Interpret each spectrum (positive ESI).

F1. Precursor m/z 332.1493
149.0602[100.0] [C9H9O2+] 105.0335[26.6] [C7H5O+] 150.0617[12.7] 106.0357[3.7]
Result: [M+NH4]+ of C18H18O5; probably Diethylene glycol dibenzoate, O=C(OCCOCCOC(=O)c1ccccc1)c1ccccc1 or a near isomer. Class: Benzene and substituted derivatives. Estimated probability 0.89. Eluted at 1.8 min.
Ranked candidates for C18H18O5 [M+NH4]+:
  Diethylene glycol dibenzoate, O=C(OCCOCCOC(=O)c1ccccc1)c1ccccc1 (49%)
  not listed (51%)

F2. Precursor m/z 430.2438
216.1226[100.0] [C10H18NO4+] 159.0645[29.4] [C7H11O4+] 123.1147[14.4] 217.1254[13.3] 430.2419[12.6] [C21H36NO8+ (precursor)] 115.0368[11.3] 242.1398[7.5] [C12H20NO4+] 102.0926[6.2] 160.0672[3.9] 149.0113[3.7] 144.0684[3.6] 99.0424[3.4] 176.0908[3.4] 298.1969[3.3]
Result: [M+H]+ of C21H35NO8, probably COC(=O)CCC(=O)OCCN1C(C)(C)CC(OC(=O)CCC(=O)OC)CC1(C)C. Class: Carboxylic acids and derivatives. Estimated probability 0.78. Eluted at 3.9 min.
Ranked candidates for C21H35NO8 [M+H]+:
  COC(=O)CCC(=O)OCCN1C(C)(C)CC(OC(=O)CCC(=O)OC)CC1(C)C (78%)
  not listed (22%)

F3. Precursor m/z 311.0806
156.0765[100.0] [C6H10N3O2+] 156.0110[39.6] [C6H6NO2S+] 108.0442[36.8] [C6H6NO+] 311.0809[18.8] [C12H15N4O4S+ (precursor)] 92.0496[17.6] [C6H6N+] 245.1030[12.0] [C12H13N4O2+ loss of H2O2S] 154.0609[10.5] [C6H8N3O2+] 155.0682[8.5] 218.0228[8.3] [C6H8N3O4S+ loss of C6H7N] 173.0581[7.9] 157.0791[6.4] 230.0797[5.1] 141.0532[4.2] 127.0500[3.7]
Result: [M+H]+ of C12H14N4O4S, probably Sulfadimethoxine, COc1cc(NS(=O)(=O)c2ccc(N)cc2)nc(OC)n1. Class: Benzene and substituted derivatives. Estimated probability 0.79. Eluted at 4.4 min.
Ranked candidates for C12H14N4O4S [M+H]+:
  Sulfadimethoxine, COc1cc(NS(=O)(=O)c2ccc(N)cc2)nc(OC)n1 (79%)
  sulphamoprine, COc1cc(OC)nc(NS(=O)(=O)c2ccc(N)cc2)n1 (9%)
  Sulfadoxine, COc1ncnc(NS(=O)(=O)c2ccc(N)cc2)c1OC (5%)
  not listed (7%)

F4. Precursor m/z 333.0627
149.0592[100.0] [C9H9O2+] 333.0619[78.9] [C12H14N4NaO4S+ (precursor)] 105.0331[19.3] [C7H5O+] 150.0619[9.5] 149.0128[6.3] 177.0459[5.9] [C7H10N2NaS+] 167.0231[4.1]
Result: [M+Na]+ of C12H14N4O4S, probably Sulfadimethoxine, COc1cc(NS(=O)(=O)c2ccc(N)cc2)nc(OC)n1. Class: Benzene and substituted derivatives. This ion alone may not settle the call. Estimated probability 0.74. Eluted at 4.4 min.

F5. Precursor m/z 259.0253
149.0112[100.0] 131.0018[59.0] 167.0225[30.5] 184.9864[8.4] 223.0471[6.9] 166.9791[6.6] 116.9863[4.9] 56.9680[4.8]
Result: Likely metal adduct ion. Estimated probability 0.82. Eluted at 4.8 min.

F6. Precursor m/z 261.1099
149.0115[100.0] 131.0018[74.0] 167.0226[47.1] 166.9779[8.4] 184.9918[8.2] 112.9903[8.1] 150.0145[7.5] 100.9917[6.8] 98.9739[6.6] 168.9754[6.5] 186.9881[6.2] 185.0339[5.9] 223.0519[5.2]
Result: Reads as calcium adduct ion (CaC7H22N2O4Na+). Estimated probability 0.60. Eluted at 5.1 min.

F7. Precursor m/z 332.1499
149.0594[100.0] [C9H9O2+] 105.0335[23.1] [C7H5O+] 150.0634[10.9] 149.0147[2.9] 131.0024[2.6] 205.0388[2.2]
Result: [M+NH4]+ of C18H18O5; best candidate, uncertain: Diethylene glycol dibenzoate, O=C(OCCOCCOC(=O)c1ccccc1)c1ccccc1. Class: Benzene and substituted derivatives. Estimated probability 0.51. Eluted at 5.4 min.
Ranked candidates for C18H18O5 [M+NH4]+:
  Diethylene glycol dibenzoate, O=C(OCCOCCOC(=O)c1ccccc1)c1ccccc1 (51%)
  not listed (49%)

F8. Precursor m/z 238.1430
178.1224[100.0] [C11H16NO+ loss of C2H4O2] 136.1117[26.9] [C9H14N+] 148.0755[17.8] [C9H10NO+ loss of C4H10O2] 238.1437[11.8] [C13H20NO3+ (precursor)] 109.0646[10.1] [C7H9O+] 179.1245[8.3] 137.0956[5.5] [C9H13O+] 150.1269[4.6] [C10H16N+ loss of C3H4O3] 149.0809[3.2] 119.0859[3.2] 121.0872[3.1] 108.0803[2.9] 162.0905[2.0] 94.0666[2.0]
Result: Ion C13H20NO3+, likely [M+H]+ of C13H19NO3; structure open. Estimated probability 0.86. Eluted at 5.4 min.

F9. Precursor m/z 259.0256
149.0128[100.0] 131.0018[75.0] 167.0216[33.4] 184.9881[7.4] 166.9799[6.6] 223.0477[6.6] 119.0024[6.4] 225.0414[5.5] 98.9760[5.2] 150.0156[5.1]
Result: Likely metal adduct ion. Estimated probability 0.82. Eluted at 5.5 min.

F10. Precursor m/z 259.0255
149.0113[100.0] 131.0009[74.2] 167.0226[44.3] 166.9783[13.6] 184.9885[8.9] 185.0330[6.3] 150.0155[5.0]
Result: Likely metal adduct ion. Estimated probability 0.82. Eluted at 6.0 min.

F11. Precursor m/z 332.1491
149.0592[100.0] [C9H9O2+] 105.0335[22.9] [C7H5O+] 150.0631[13.5] 106.0380[4.2] 149.0159[4.0] 158.1173[3.9] 169.0273[2.4]
Result: [M+NH4]+ of C18H18O5; best candidate, uncertain: Diethylene glycol dibenzoate, O=C(OCCOCCOC(=O)c1ccccc1)c1ccccc1. Class: Benzene and substituted derivatives. Estimated probability 0.51. Eluted at 6.1 min.
Ranked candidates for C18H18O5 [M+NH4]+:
  Diethylene glycol dibenzoate, O=C(OCCOCCOC(=O)c1ccccc1)c1ccccc1 (51%)
  not listed (49%)

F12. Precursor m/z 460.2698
119.0855[100.0] [C9H11+] 135.0803[52.2] [C9H11O+] 129.0527[13.0] 136.0832[8.3] 120.0880[7.0] 107.0843[6.5] 415.2107[6.1] [C24H31O6+ loss of C2H7N] 147.0664[4.8] 281.1362[3.1] 416.2184[2.6] 133.0650[2.6] 111.0424[2.5] 83.0498[2.3] 99.0411[2.2]
Result: Ion formula probably C26H38NO6+. This scan alone may not settle the call. Estimated probability 0.77. Eluted at 6.3 min.

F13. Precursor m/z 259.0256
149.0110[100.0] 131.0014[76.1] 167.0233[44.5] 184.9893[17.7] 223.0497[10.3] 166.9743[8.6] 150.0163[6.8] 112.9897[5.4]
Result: Likely metal adduct ion. Estimated probability 0.82. Eluted at 6.6 min.

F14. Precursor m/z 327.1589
257.0795[100.0] [C15H13O4+ loss of C5H10] 239.0694[75.0] [C15H11O3+ loss of C5H12O] 286.1188[41.8] [C17H18O4+•] 271.0959[38.1] [C16H15O4+ loss of C4H8] 242.0573[22.5] [C14H10O4+•] 207.0420[20.8] 254.0916[19.6] 211.0744[18.9] [C14H11O2+] 258.0872[16.3] [C15H14O4+•] 272.1021[12.1] 197.0589[11.0] [C13H9O2+] 240.0734[11.0] 221.0594[10.1] 196.0521[9.5]
Result: Ion C20H23O4+, likely [M+H]+ of C20H22O4; structure open. Estimated probability 0.88. Eluted at 6.9 min.
Ranked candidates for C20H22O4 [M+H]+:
  Dehydrodieugenol, C=CCc1cc(OC)c(O)c(-c2cc(CC=C)cc(OC)c2O)c1 (30%)
  C=CCc1cc(-c2cccc(OC)c2O)c(O)c(OC)c1CC=C (6%)
  C=CCc1cc(OC)c(O)cc1-c1cc(O)c(OC)cc1CC=C (5%)
  C=CCc1cc(OC)c(O)c(-c2cc(CC=C)c(O)c(OC)c2)c1 (4%)
  C=CCc1ccc(-c2ccc(CC=C)c(OC)c2O)c(O)c1OC (3%)
  not listed (52%)

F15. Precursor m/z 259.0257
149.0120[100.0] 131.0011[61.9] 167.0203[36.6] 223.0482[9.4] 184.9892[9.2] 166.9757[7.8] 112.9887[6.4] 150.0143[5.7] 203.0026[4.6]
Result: Likely metal adduct ion. Estimated probability 0.82. Eluted at 7.1 min.

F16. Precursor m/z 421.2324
421.2319[100.0] [C18H39NaO7P+ (precursor)] 419.1830[96.1] 321.1425[65.1] [C12H27NaO6P+] 146.9814[34.5] [C2H5NaO4P+] 131.0013[29.9] 221.0535[27.4] [C6H15NaO5P+] 149.0111[17.7] 167.0201[10.7] 322.1439[9.6] 203.0474[9.4] 180.9877[4.9] [C2H7NaO6P+]
Result: Best structure, with high confidence: Tri(butoxyethyl)phosphate, CCCCOCCOP(=O)(OCCOCCCC)OCCOCCCC (C18H39O7P, [M+Na]+). Class: Organic phosphoric acids and derivatives. Estimated probability 0.91. Eluted at 7.3 min.
Ranked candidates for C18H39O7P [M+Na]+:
  Tri(butoxyethyl)phosphate, CCCCOCCOP(=O)(OCCOCCCC)OCCOCCCC (91%)
  not listed (9%)

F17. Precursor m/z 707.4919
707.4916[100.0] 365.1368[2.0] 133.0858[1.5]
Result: Ion formula probably C35H72NaO12+. This ion alone may not settle the call. Eluted at 8.1 min.

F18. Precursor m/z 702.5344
133.0851[100.0] [C6H13O3+] 503.3066[56.3] [C22H47O12+] 177.1092[40.5] 89.0615[34.5] 702.5320[28.1] [C35H76NO12+ (precursor)] 184.0755[27.5] [C12H10NO+] 504.3143[12.6]
Result: Ion formula probably C35H76NO12+. Estimated probability 0.63. Eluted at 8.1 min.

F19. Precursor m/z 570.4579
133.0857[100.0] [C6H13O3+] 371.2253[56.5] [C16H35O9+] 89.0585[28.9] 177.1108[24.6] 221.1367[13.0] 134.0897[8.6] 372.2264[8.6] 178.1130[7.0] 407.0454[5.6] 327.1948[5.4] 131.0729[4.9]
Result: Ion formula probably C29H64NO9+. This scan alone may not settle the call. Estimated probability 0.80. Eluted at 8.1 min.

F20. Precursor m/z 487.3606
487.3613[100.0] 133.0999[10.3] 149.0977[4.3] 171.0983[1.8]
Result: The ion is C25H52NaO7+. This ion alone may not settle the call. Eluted at 8.2 min.

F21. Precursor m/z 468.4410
368.3527[100.0] [C23H46NO2+] 468.4392[67.5] [C29H58NO3+ (precursor)] 311.2945[47.5] [C20H39O2+] 369.3538[25.1] 328.3195[22.4] [C20H42NO2+] 312.3012[22.3] 466.5386[21.7] 102.0905[11.0] [C5H12NO+] 189.0069[6.8] 370.3656[6.2] [C23H48NO2+ loss of C6H10O] 123.1145[4.8]
Result: Tentatively CCCCCCCCCCCCCCCCCC(=O)OCCN1C(C)(C)CC(O)CC1(C)C or a related isomer (C29H57NO3, [M+H]+). Class: Fatty Acyls. Estimated probability 0.61. Eluted at 8.6 min.
Ranked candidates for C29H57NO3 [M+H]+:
  CCCCCCCCCCCCCCCCCC(=O)OCCN1C(C)(C)CC(O)CC1(C)C (61%)
  not listed (39%)

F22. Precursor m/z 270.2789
270.2794[100.0] [C17H36NO+ (precursor)] 102.0917[11.1] [C5H12NO+] 88.0769[6.2] 158.1541[4.6] [C9H20NO+]
Result: Ion C17H36NO+, likely [M+H]+ of C17H35NO; structure open. Estimated probability 0.87. Eluted at 8.7 min.
Ranked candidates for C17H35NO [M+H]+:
  Capsi-amide, CC(=O)NCCCCCCCCCCCCC(C)C (30%)
  7-methyl-N-octyloctanamide, CCCCCCCCNC(=O)CCCCCC(C)C (20%)
  N-octylnonanamide, CCCCCCCCNC(=O)CCCCCCCC (12%)
  N-pentadecylacetamide, CCCCCCCCCCCCCCCNC(C)=O (7%)
  N-Methyl hexadecanamide, CCCCCCCCCCCCCCCC(=O)NC (4%)
  not listed (27%)

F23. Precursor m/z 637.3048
581.2438[100.0] [C29H43O8P2+ loss of C4H8] 393.0857[43.3] [C15H23O8P2+] 637.3058[38.8] [C33H51O8P2+ (precursor)] 582.2462[36.5] 337.0233[35.6] [C11H15O8P2+] 525.1806[31.2] [C25H35O8P2+] 526.1829[11.3] 469.1185[9.8] [C21H27O8P2+] 147.1161[8.7] [C11H15+] 583.2502[7.4] 394.0963[6.3] 189.1640[4.5] [C14H21+] 239.0451[4.2] 338.0289[3.8]
Result: Ion formula probably C33H51O8P2+. Estimated probability 0.58. Eluted at 8.8 min.
Ranked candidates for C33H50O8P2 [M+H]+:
  CC(C)(C)c1ccc(OP2(=O)OCC3(CO2)COP(=O)(Oc2ccc(C(C)(C)C)cc2C(C)(C)C)OC3)c(C(C)(C)C)c1 (47%)
  not listed (53%)

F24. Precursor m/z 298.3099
298.3102[100.0] [C19H40NO+ (precursor)] 256.2635[23.5] [C16H34NO+ loss of C3H6] 257.2662[7.1] 102.0908[4.1] [C5H12NO+] 116.1069[2.8] [C6H14NO+]
Result: Ion C19H40NO+, likely [M+H]+ of C19H39NO; structure open. Class: Fatty Acyls. Estimated probability 0.99. Eluted at 9.3 min.
Ranked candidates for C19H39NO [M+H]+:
  Hexadecanoic acid propylamide, CCCCCCCCCCCCCCCC(=O)NCCC (15%)
  Palmitoylisopropylamide, CCCCCCCCCCCCCCCC(=O)NC(C)C (9%)
  not listed (76%)

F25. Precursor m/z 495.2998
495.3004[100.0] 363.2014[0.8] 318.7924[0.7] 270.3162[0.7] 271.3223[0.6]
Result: The ion is C29H45NaO3P+. This ion alone may not settle the call. Eluted at 9.8 min.

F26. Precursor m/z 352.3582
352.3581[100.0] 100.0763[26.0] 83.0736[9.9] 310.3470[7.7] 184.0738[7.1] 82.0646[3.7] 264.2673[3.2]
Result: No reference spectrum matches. Ranked ion formulas (unconfirmed): C23H46NO+ (85% of fragment height). If right, neutral C23H45NO, [M+H]+. If C23H46NO+: fragment formulas: 310.3470 C21H44N+, 264.2673 C18H34N+, 100.0763 C5H10NO+, 82.0646 C5H8N+. Mass differences fit C2H2O to 310.3470. Eluted at 9.9 min.

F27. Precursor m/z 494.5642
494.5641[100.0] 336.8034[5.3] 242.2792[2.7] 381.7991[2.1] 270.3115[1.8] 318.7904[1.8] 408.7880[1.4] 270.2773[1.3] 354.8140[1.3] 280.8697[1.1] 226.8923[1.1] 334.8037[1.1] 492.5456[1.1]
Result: Ion formula probably C34H72N+. This scan alone may not settle the call. Eluted at 10.9 min.

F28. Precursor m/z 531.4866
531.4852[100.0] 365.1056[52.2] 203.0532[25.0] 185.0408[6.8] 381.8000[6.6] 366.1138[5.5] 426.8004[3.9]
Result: The ion is C32H64N2NaO2+. This ion alone may not settle the call. Eluted at 11.2 min.

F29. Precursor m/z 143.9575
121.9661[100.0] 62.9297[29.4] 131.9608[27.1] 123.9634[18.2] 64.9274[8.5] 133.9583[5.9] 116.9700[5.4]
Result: Likely inorganic or metal-containing ion. Estimated probability 0.80. Eluted at 11.5 min.

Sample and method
Source given for the study: food metagenome
Acquired on: maXis
Study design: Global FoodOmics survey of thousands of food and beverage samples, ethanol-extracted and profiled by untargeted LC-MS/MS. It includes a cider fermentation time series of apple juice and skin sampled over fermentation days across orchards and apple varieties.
Material: beverage
Method: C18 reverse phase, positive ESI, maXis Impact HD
Extract: ethanol-water
Dataset: GFOP - Food - Plate1-26;28
